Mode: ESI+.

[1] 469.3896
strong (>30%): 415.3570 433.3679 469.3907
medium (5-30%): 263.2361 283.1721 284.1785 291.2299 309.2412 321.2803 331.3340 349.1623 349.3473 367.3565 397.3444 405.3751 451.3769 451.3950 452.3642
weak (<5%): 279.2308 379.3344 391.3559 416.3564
C28H53O5+; most likely C28H52O5 as [M+H]+. No structure assigned. Estimated probability 0.85. RT 93 s.
Fragment ions: 469.3907 C28H53O5+ precursor; 451.3769 C28H51O4+; 433.3679 C28H49O3+; 415.3570 C28H47O2+; 405.3751 C27H49O2+; 397.3444 C28H45O+; 391.3559 C26H47O2+; 379.3344 C28H43+; 367.3565 C24H47O2+; 349.3473 C24H45O+; 331.3340 C24H43+; 321.2803 C21H37O2+; 309.2412 C19H33O3+; 279.2308 C18H31O2+; 263.2361 C18H31O+

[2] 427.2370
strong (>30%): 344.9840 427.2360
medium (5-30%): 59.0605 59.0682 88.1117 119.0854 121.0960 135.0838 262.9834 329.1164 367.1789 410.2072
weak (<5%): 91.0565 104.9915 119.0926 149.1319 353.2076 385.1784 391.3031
Neutral losses: NH3 to 410.2072. Small ions: 121.0960 C4H13N2O2+, 119.0854 C9H11+, 88.1117 C5H14N+, 59.0605 C2H7N2+. No confident formula. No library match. RT 66 s.

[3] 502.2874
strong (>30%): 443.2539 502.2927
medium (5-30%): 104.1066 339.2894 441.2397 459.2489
Probably LPE 18:1, C23H46NO7P, as [M+Na]+. Estimated probability 0.78. RT 114 s.
Fragment ions: 502.2927 C23H46NNaO7P+ precursor; 459.2489 C21H41NaO7P+; 441.2397 C21H39NaO6P+; 339.2894 C21H39O3+; 104.1066 C5H14NO+

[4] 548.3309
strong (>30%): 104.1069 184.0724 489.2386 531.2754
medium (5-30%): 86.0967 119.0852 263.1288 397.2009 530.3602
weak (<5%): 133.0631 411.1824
Small ions: 119.0852 C9H11+, 104.1069 C5H14NO+, 86.0967 C5H12N+. Possible markers: 104.1069 (choline). No confident formula. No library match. RT 120 s.

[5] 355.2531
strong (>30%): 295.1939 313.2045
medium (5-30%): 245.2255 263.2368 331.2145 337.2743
Neutral losses: C3H6 to 313.2045. Ranked ion formulas (unconfirmed): C19H36N2O2P+ 0.10. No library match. RT 134 s.

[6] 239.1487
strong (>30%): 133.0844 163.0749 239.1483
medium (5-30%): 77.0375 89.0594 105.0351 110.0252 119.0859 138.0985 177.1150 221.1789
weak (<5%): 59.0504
Ion formula probably C10H23O6+. RT 126 s.

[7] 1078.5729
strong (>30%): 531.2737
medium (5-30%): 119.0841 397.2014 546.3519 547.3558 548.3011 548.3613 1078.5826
Ion formula probably C66H80NO12+. Another ion of the same compound would help confirm this. Some main peaks are unassigned, so the spectrum may be mixed. RT 133 s.

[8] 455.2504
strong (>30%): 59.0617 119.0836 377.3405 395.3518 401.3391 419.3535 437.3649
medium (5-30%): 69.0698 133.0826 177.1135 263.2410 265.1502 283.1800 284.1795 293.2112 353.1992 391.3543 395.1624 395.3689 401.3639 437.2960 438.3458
Small ions: 69.0698 C5H9+, 59.0617 C2H7N2+. No confident formula. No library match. RT 76 s.

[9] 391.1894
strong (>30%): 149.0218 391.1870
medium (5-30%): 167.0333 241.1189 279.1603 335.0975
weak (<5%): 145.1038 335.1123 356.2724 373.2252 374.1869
Ranked ion formulas (unconfirmed): C23H28NaO4+ 0.10. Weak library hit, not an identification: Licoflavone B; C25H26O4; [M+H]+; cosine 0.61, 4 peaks. RT 66 s.

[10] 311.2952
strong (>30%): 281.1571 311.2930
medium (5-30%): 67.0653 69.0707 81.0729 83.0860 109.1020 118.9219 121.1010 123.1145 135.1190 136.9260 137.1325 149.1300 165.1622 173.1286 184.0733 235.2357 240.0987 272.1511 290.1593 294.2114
Small ions: 137.1325 C10H17+, 109.1020 C8H13+, 83.0860 C6H11+, 69.0707 C5H9+. No confident formula. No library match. RT 108 s.

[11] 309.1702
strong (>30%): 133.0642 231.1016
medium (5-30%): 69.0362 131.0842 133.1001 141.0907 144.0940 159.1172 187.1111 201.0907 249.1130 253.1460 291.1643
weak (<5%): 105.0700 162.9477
C17H25O5+; most likely C17H24O5 as [M+H]+. No structure assigned. Estimated probability 0.82. RT 78 s.
Fragment ions: 249.1130 C14H17O4+; 231.1016 C14H15O3+; 187.1111 C13H15O+; 159.1172 C12H15+; 141.0907 C8H13O2+; 133.1001 C10H13+; 133.0642 C9H9O+; 131.0842 C10H11+; 105.0700 C8H9+

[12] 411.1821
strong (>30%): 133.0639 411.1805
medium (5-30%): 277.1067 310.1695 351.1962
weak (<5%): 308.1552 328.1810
Ion formula probably C24H27O6+. Estimated probability 0.53. RT 132 s.
Fragment ions: 411.1805 C24H27O6+ precursor; 277.1067 C15H17O5+; 133.0639 C9H9O+
Candidates for C24H26O6 [M+H]+, with the chance of each: CCc1ccc(C(=O)OC2COC3C(OC(=O)c4ccc(CC)cc4)COC23)cc1: 5%; Cc1cc(C)cc(C(=O)OC2COC3C2OC2OC(c4cc(C)cc(C)c4)OC23)c1 (in silico): 4%; Cc1cc(C)cc(C(=O)OC2COC3C(OC(=O)c4cc(C)cc(C)c4)COC23)c1 (in silico): 3%; something else: 88%

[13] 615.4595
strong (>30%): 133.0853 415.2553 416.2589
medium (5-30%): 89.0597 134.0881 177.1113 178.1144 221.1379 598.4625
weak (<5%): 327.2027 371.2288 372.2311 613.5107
Composition C36H64NaO6+; not identified further. Another ion of the same compound would help confirm this. RT 115 s.

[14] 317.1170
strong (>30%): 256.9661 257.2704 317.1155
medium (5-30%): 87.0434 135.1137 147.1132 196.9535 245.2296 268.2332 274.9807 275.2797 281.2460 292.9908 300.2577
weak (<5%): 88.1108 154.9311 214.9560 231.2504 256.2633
Small ions: 88.1108 C5H14N+, 87.0434 C4H7O2+. No confident formula. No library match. RT 119 s.

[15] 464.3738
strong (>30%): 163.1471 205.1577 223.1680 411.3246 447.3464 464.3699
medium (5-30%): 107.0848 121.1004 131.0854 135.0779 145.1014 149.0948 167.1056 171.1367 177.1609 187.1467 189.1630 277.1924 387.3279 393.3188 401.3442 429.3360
C28H50NO4+; most likely C28H46O4 as [M+NH4]+. No structure assigned. Estimated probability 0.77. RT 96 s.
Fragment ions: 464.3699 C28H50NO4+ precursor; 447.3464 C28H47O4+; 429.3360 C28H45O3+; 411.3246 C28H43O2+; 387.3279 C26H43O2+; 223.1680 C14H23O2+; 205.1577 C14H21O+; 189.1630 C14H21+; 187.1467 C14H19+; 171.1367 C10H19O2+; 167.1056 C10H15O2+; 163.1471 C12H19+; 149.0948 C10H13O+; 145.1014 C11H13+; 131.0854 C10H11+; 121.1004 C9H13+; 107.0848 C8H11+

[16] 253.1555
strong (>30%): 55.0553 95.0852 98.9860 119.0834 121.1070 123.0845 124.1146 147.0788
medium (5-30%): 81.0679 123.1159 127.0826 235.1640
Small ions: 95.0852 C7H11+, 55.0553 C4H7+. No confident formula. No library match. RT 131 s.

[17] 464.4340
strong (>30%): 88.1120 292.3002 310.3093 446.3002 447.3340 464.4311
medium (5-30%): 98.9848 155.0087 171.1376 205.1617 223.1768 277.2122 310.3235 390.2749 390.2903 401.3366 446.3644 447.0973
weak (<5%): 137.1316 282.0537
Small ions: 88.1120 C5H14N+. No confident formula. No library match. RT 129 s.

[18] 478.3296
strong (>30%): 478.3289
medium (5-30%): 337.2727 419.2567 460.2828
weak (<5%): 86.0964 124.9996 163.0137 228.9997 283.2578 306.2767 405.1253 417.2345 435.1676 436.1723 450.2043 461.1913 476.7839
Tentatively the lipid LPC 16:0 (C24H50NO7P, [M+H-H2O]+). Another ion of the same compound would help confirm this. Estimated probability 0.53. RT 94 s.
Fragment ions: 478.3289 C24H49NO6P+ precursor; 419.2567 C21H40O6P+; 337.2727 C21H37O3+; 306.2767 C20H36NO+; 163.0137 C5H8O4P+; 124.9996 C2H6O4P+; 86.0964 C5H12N+

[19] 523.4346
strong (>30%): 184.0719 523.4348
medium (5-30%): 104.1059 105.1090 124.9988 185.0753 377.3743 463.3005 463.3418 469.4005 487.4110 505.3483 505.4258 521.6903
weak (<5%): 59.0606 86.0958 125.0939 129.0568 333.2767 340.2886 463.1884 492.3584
Neutral losses: 2 H2O to 487.4110, 3 H2O to 469.4005. Small ions: 104.1059 C5H14NO+, 86.0958 C5H12N+, 59.0606 C2H7N2+. Possible markers: 104.1059 (choline). No confident formula. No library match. RT 129 s.

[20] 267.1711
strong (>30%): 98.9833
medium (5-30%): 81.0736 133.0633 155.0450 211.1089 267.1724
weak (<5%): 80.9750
Likely Tributyl phosphate, CCCCOP(=O)(OCCCC)OCCCC (C12H27O4P, [M+H]+). A better scan would help confirm this. Estimated probability 0.75. RT 73 s.
Fragment ions: 267.1724 C12H28O4P+ precursor; 211.1089 C8H20O4P+ (piece *OP(=O)(OCCCC)OCCCC); 155.0450 C4H12O4P+; 98.9833 H4O4P+
Candidates for C12H27O4P [M+H]+, with the chance of each: Tributyl phosphate, CCCCOP(=O)(OCCCC)OCCCC: 75%; something else: 25%

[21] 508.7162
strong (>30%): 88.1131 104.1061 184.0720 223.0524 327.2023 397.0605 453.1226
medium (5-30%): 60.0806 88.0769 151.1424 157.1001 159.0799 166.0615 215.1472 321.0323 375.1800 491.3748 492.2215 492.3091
Small ions: 104.1061 C5H14NO+, 88.1131 C5H14N+, 88.0769 C4H10NO+, 60.0806 C3H10N+. Possible markers: 104.1061 (choline). No confident formula. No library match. RT 122 s.

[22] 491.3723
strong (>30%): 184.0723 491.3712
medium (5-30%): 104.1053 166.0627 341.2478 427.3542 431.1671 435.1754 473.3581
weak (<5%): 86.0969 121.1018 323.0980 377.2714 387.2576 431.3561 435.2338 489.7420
Neutral losses: H2O to 473.3581. Small ions: 104.1053 C5H14NO+. Possible markers: 104.1053 (choline). No confident formula. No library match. RT 76 s.

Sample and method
Preparation in this study: Serum lipid extraction.
Method: LC-QTOF positive mode
Run type: pooled QC
Title: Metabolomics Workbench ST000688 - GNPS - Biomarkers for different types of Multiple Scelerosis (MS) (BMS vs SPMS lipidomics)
